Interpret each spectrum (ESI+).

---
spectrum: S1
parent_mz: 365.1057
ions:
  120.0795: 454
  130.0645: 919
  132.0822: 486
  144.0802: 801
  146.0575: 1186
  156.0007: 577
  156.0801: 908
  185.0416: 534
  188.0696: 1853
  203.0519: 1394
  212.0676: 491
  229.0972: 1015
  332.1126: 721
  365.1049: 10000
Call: Mass differences fit C6H10O5 to 203.0519, C6H12O6 to 185.0416. Retention time: 98 s.

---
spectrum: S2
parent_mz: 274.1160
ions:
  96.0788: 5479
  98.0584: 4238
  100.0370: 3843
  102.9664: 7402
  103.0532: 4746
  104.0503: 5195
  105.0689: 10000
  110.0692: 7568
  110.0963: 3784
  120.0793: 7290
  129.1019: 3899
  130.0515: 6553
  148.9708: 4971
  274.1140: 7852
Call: Fragments with one fitting formula: 110.0963 C7H12N+. Retention time: 110 s.

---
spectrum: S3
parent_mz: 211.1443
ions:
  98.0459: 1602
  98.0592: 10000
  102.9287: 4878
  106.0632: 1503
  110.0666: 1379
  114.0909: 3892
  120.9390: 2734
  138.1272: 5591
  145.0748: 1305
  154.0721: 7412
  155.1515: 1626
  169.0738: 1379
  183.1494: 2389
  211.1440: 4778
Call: Tentatively Cyclo(proline-leucine), CC(C)CC1NC(=O)C2CCCN2C1=O or a related isomer (C11H18N2O2, [M+H]+). Retention time: 117 s.
Fragment ions: 98.0592 C5H8NO+ | 106.0632 C7H8N+ | 114.0909 C6H12NO+ (C5H7NO lost) | 138.1272 C9H16N+ (C2H3NO2 lost) | 145.0748 C9H9N2+ (C2H10O2 lost) | 155.1515 C9H19N2+ (C2O2 lost) | 183.1494 C10H19N2O+ (CO lost) | 211.1440 C11H19N2O2+ precursor
Possible structures for C11H18N2O2 [M+H]+ (probability): Cyclo(proline-leucine), CC(C)CC1NC(=O)C2CCCN2C1=O, p=58% | none of these, p=42%

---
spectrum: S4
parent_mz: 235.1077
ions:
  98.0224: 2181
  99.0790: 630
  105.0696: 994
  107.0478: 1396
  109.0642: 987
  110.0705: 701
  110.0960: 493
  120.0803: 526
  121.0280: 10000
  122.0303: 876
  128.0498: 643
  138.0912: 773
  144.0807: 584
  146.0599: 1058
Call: Tentative composition C12H15N2O3+. Another ion of the same compound would help confirm this. Retention time: 122 s.
Fragment ions: 98.0224 C4H4NO2+ | 99.0790 C6H11O+ | 105.0696 C8H9+ | 107.0478 C7H7O+ | 109.0642 C7H9O+ | 110.0960 C7H12N+ | 120.0803 C8H10N+ | 121.0280 C7H5O2+ | 128.0498 C9H6N+ | 138.0912 C8H12NO+ (C4H3NO2 lost) | 144.0807 C10H10N+ (C2H5NO3 lost) | 146.0599 C9H8NO+ (C3H7NO2 lost)

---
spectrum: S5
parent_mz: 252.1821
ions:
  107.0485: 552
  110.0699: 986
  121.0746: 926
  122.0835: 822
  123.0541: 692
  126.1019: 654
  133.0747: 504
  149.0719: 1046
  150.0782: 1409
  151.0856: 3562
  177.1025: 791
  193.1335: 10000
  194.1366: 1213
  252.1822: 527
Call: Tentative composition C12H22N5O+. This scan alone may not settle the call. Retention time: 224 s.
Fragment ions: 107.0485 C7H7O+ | 110.0699 C5H8N3+ | 121.0746 C7H9N2+ | 123.0541 C6H7N2O+ | 126.1019 C6H12N3+ | 133.0747 C8H9N2+ | 149.0719 C8H9N2O+ | 151.0856 C8H11N2O+ | 177.1025 C10H13N2O+ (C2H9N3 lost) | 193.1335 C11H17N2O+ (CH5N3 lost) | 252.1822 C12H22N5O+ precursor
Possible structures for C12H21N5O [M+H]+ (probability): CC(C)C1C(=O)C(CCCNC(=N)N)=NC=C1N, p=13% | CCC(C)c1ncc(CCCNC(=N)N)[nH]c1=O (in silico), p=5% | Arglecin, CC(C)Cc1ncc(CCCNC(=N)N)[nH]c1=O, p=4% | none of these, p=78%

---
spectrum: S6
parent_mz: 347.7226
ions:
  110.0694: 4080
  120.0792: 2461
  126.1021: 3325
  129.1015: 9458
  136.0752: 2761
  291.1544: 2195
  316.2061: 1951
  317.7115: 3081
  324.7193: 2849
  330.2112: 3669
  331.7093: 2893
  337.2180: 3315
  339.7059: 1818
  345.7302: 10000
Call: Mass differences fit CH2O to 317.7115. Retention time: 270 s.

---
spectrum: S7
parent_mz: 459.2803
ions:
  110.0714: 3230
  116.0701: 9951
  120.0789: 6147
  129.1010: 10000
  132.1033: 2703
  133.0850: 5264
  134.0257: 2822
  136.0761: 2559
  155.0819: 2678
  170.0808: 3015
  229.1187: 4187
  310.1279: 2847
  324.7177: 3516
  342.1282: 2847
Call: Fragments with one fitting formula: 116.0701 C5H10NO2+. Retention time: 282 s.

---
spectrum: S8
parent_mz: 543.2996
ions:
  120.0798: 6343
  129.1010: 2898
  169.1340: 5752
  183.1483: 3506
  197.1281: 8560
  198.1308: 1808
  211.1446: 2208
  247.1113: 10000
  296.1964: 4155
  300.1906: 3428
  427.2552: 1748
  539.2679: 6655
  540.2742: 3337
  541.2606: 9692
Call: No annotation. Retention time: 289 s.

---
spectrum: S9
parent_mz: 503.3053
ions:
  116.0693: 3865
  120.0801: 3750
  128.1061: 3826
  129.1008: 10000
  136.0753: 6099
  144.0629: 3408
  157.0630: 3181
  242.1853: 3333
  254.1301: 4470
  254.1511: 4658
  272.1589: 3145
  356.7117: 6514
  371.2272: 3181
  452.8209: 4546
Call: Fragments with one fitting formula: 116.0693 C5H10NO2+. Retention time: 293 s.

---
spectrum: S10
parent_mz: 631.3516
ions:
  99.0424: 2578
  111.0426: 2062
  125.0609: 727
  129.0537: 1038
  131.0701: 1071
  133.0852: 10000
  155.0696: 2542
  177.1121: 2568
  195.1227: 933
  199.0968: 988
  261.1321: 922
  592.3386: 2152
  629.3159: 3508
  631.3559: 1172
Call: Tentative composition C28H55O15+. Retention time: 301 s.
Fragment ions: 99.0424 C5H7O2+ | 111.0426 C6H7O2+ | 125.0609 C7H9O2+ | 129.0537 C6H9O3+ | 131.0701 C6H11O3+ | 133.0852 C6H13O3+ | 155.0696 C8H11O3+ | 177.1121 C8H17O4+ | 195.1227 C8H19O5+ | 199.0968 C10H15O4+ | 261.1321 C12H21O6+ | 631.3559 C28H55O15+ precursor
Possible structures for C28H54O15 [M+H]+ (probability): O=C(CCCCC(=O)OCCOCCOCCOCCOCCOCCO)OCCOCCOCCOCCOCCO (in silico), p=15% | none of these, p=85%

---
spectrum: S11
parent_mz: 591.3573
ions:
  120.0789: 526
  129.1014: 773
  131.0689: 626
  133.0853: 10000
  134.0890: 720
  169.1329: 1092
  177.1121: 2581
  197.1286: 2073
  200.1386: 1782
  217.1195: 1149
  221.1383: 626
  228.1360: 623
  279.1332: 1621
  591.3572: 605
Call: Likely HO-PEG13-OH, OCCOCCOCCOCCOCCOCCOCCOCCOCCOCCOCCOCCOCCO (C26H54O14, [M+H]+). Likely class: Organooxygen compounds. Retention time: 306 s.
Fragment ions: 131.0689 C6H11O3+ | 133.0853 C6H13O3+ | 177.1121 C8H17O4+ | 217.1195 C14H17O2+ | 221.1383 C10H21O5+ | 279.1332 C19H19O2+ | 591.3572 C26H55O14+ precursor
Possible structures for C26H54O14 [M+H]+ (probability): HO-PEG13-OH, OCCOCCOCCOCCOCCOCCOCCOCCOCCOCCOCCOCCOCCO, p=83% | none of these, p=17%

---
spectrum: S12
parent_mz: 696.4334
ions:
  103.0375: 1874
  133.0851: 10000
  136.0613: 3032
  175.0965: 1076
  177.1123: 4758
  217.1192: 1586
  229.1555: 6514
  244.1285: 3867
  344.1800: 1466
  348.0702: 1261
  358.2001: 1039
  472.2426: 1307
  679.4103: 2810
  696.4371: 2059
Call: Tentative composition C30H66NO16+. Likely class: Organooxygen compounds. Retention time: 320 s.
Fragment ions: 103.0375 C4H7O3+ | 133.0851 C6H13O3+ | 175.0965 C8H15O4+ | 177.1123 C8H17O4+ | 217.1192 C14H17O2+ | 229.1555 C16H21O+ | 358.2001 C21H28NO4+ | 679.4103 C30H63O16+ (NH3 lost) | 696.4371 C30H66NO16+ precursor

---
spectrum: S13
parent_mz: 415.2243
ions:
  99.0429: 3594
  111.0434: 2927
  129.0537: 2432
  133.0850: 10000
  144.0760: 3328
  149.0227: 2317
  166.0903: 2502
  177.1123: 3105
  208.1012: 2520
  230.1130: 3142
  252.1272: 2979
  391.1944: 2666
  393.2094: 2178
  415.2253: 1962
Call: Formula candidates: C20H35N2O5S+ 0.09. Retention time: 327 s.

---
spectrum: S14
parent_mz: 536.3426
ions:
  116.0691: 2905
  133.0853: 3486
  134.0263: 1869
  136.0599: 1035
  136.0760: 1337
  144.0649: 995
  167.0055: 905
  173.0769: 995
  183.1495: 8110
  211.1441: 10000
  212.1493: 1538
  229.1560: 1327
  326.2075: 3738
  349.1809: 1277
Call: Tentative composition C27H46N5O6+. This scan alone may not settle the call. Retention time: 330 s.
Fragment ions: 116.0691 C5H10NO2+ | 136.0760 C8H10NO+ | 144.0649 C6H10NO3+ | 183.1495 C10H19N2O+ | 211.1441 C11H19N2O2+ | 349.1809 C17H25N4O4+

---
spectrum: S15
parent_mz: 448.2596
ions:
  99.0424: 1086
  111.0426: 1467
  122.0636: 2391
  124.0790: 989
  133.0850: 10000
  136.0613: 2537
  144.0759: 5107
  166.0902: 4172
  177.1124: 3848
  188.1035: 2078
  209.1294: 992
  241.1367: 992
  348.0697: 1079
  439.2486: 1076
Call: Formula candidates: C24H38N3O3S+ 0.09. Retention time: 339 s.

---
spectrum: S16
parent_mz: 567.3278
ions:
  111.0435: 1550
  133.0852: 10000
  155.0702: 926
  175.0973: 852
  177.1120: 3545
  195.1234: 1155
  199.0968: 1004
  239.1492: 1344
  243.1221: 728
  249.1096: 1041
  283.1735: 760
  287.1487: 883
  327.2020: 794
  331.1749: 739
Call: Formula candidates: C27H51O12+ 0.10. Retention time: 340 s.

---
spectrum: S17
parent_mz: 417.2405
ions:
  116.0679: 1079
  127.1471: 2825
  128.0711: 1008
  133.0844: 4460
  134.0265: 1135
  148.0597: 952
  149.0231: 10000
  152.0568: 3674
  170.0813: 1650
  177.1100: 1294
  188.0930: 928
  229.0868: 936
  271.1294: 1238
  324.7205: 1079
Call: Tentative composition C23H33N2O5+. This scan alone may not settle the call. Retention time: 341 s.
Fragment ions: 127.1471 C9H19+ | 128.0711 C6H10NO2+ | 148.0597 C5H10NO4+ | 149.0231 C8H5O3+ | 170.0813 C8H12NO3+

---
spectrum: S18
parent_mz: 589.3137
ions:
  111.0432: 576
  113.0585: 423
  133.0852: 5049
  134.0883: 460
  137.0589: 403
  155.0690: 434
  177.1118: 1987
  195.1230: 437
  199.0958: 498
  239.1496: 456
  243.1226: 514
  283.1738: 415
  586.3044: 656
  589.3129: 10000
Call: Formula candidates: C36H45O7+ 0.13. Retention time: 342 s.

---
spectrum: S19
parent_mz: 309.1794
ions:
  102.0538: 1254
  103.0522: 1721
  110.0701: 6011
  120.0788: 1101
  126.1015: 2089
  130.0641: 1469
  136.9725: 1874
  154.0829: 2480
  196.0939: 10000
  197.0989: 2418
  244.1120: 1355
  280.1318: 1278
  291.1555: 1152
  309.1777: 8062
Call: Fragments with one fitting formula: 102.0538 C4H8NO2+. Formula candidates: C16H25N2O4+ 0.23. Retention time: 345 s.

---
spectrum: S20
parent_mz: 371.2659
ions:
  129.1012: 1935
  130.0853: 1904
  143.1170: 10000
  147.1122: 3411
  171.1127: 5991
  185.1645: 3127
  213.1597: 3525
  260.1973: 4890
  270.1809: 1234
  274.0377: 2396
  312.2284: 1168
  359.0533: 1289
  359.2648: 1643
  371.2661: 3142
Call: Tentative composition C23H35N2O2+. This scan alone may not settle the call. Retention time: 349 s.
Fragment ions: 129.1012 C6H13N2O+ | 130.0853 C6H12NO2+ | 143.1170 C7H15N2O+ | 147.1122 C6H15N2O2+ | 171.1127 C8H15N2O2+ | 185.1645 C10H21N2O+ | 213.1597 C11H21N2O2+ | 260.1973 C17H26NO+ | 270.1809 C18H24NO+ | 312.2284 C21H30NO+ (C2H5NO lost) | 371.2661 C23H35N2O2+ precursor

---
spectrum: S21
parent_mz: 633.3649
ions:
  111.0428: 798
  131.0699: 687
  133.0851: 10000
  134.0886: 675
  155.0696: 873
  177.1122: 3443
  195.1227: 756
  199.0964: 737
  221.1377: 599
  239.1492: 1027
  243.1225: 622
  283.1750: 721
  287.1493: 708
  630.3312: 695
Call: Tentative composition C28H57O15+. This scan alone may not settle the call. Retention time: 349 s.
Fragment ions: 111.0428 C6H7O2+ | 131.0699 C6H11O3+ | 133.0851 C6H13O3+ | 155.0696 C8H11O3+ | 177.1122 C8H17O4+ | 195.1227 C8H19O5+ | 199.0964 C10H15O4+ | 221.1377 C10H21O5+ | 239.1492 C10H23O6+ | 243.1225 C12H19O5+ | 283.1750 C12H27O7+ | 287.1493 C14H23O6+
Possible structures for C28H56O15 [M+H]+ (probability): COC(=O)CCOCCOCCOCCOCCOCCOCCOCCOCCOCCOCCOCCOCCO, p=27% | CC(=O)OCCOCCOCCOCCOCCOCCOCCOCCOCCOCCOCCOCCOCCO, p=7% | none of these, p=66%

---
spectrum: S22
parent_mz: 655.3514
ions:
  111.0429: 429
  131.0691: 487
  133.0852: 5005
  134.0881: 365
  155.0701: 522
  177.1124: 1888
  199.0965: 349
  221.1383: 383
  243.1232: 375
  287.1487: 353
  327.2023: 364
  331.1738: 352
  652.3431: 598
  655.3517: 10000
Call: Ion C30H55O15+, likely [M+H]+ of C30H54O15; structure open. Retention time: 352 s.
Fragment ions: 111.0429 C6H7O2+ | 131.0691 C6H11O3+ | 133.0852 C6H13O3+ | 155.0701 C8H11O3+ | 177.1124 C8H17O4+ | 199.0965 C10H15O4+ | 221.1383 C10H21O5+ | 243.1232 C12H19O5+ | 287.1487 C14H23O6+ | 327.2023 C14H31O8+ | 331.1738 C16H27O7+

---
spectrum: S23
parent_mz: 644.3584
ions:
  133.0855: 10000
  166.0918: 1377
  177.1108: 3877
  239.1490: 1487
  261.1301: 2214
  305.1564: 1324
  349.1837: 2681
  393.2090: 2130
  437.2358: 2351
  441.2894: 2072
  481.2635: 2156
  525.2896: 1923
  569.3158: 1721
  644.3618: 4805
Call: Formula candidates: C32H54NO12+ 0.17. Retention time: 353 s.

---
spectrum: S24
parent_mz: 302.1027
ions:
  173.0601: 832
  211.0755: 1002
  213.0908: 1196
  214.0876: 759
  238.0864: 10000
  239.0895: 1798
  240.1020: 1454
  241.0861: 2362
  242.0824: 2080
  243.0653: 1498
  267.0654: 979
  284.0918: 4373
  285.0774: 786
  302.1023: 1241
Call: Likely metal adduct ion. Retention time: 355 s.

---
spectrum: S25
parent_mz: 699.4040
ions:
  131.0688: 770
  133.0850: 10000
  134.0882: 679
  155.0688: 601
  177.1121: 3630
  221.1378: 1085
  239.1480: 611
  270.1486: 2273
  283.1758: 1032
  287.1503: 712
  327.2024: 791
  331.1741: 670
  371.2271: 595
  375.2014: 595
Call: Formula candidates: C42H53F2N4O3+ 0.37. Retention time: 360 s.

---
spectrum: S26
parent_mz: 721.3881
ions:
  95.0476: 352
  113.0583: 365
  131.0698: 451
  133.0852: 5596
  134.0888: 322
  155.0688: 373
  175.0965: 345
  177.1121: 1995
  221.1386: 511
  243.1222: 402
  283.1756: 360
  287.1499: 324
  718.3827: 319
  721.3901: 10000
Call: Formula candidates: C42H57O10+ 0.21. Retention time: 361 s.

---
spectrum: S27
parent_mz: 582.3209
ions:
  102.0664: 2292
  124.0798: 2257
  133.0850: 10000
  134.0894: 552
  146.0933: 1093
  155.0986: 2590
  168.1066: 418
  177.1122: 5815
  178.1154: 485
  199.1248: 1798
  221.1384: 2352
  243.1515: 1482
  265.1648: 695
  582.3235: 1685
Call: Tentative composition C24H53ClNO12+. Retention time: 368 s.
Fragment ions: 133.0850 C6H13O3+ | 177.1122 C8H17O4+ | 199.1248 C12H20Cl+ | 221.1384 C10H21O5+ | 243.1515 C14H24ClO+ | 265.1648 C12H25O6+ | 582.3235 C24H53ClNO12+ precursor
Possible structures for C24H49ClO12 [M+NH4]+ (probability): OCCOCCOCCOCCOCCOCCOCCOCCOCCOCCOCCOCCCl, p=50% | none of these, p=50%

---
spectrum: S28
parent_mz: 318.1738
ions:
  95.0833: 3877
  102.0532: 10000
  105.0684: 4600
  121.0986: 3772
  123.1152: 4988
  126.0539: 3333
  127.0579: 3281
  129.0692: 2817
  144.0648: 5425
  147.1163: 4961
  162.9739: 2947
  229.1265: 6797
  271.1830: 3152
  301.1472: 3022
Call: Mass differences fit NH3 to 301.1472. Fragments with one fitting formula: 102.0532 C4H8NO2+. Formula candidates: C15H28NO4S+ 0.34. Retention time: 369 s.

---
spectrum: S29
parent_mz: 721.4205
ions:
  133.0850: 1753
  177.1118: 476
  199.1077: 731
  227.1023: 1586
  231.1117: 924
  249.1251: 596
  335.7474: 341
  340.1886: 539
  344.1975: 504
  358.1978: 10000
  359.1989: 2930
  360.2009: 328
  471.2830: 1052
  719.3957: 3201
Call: Formula candidates: C43H62O7P+ 0.08. Retention time: 369 s.

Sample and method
Organism: Photorhabdus or Xenorhabdus
Mass spectrometer: impact
Preparation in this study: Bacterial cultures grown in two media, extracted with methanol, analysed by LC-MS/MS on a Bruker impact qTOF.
Material: bacterial culture extract
Extract: methanol
Method: Bruker impact qTOF LC-MS/MS
Title: PhotoXeno Thai screen
Repository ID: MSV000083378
